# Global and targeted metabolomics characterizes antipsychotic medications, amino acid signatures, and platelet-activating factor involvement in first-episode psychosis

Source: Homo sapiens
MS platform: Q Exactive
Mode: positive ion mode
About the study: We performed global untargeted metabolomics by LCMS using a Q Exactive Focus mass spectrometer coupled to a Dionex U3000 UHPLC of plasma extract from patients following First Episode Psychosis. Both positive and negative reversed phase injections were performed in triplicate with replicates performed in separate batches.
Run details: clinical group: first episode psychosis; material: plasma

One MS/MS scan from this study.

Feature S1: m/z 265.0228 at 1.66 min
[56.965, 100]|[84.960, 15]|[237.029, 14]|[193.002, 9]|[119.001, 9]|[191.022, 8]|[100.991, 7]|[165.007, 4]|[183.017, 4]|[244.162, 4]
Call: Precursor loses CO to 237.029, C6H12O6 to 84.960. Formula: undetermined. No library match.
